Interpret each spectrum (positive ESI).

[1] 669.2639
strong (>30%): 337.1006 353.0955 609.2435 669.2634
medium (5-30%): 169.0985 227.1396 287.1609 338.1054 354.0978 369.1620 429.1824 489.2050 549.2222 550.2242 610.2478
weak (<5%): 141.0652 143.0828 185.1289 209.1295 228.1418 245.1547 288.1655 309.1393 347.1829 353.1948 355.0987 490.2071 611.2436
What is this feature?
Precursor loses C2H4O2 to 609.2435, C6H12O6 to 489.2050. No formula scored well. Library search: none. Elutes at 5.3 min.

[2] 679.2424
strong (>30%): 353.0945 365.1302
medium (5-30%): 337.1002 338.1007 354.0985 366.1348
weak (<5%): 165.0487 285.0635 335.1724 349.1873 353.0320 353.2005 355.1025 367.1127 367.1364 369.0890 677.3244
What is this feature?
Candidate ion formulas, none certain: C29H43O18+ 0.34; C36H39O13+ 0.15. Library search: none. Elutes at 5.2 min.

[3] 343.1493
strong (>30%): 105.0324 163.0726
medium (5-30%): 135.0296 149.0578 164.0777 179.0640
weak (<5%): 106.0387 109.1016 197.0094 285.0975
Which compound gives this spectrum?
Candidate ion formulas, none certain: C15H23N2O7+ 0.16. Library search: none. Elutes at 5.0 min.

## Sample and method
Organism: Homo sapiens
MS platform: maXis
Preparation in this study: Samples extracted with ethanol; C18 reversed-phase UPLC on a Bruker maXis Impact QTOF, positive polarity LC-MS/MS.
Material: skin swab
Method: C18 RP-UPLC maXis Impact positive mode
Clinical group: healthy late preterm infant
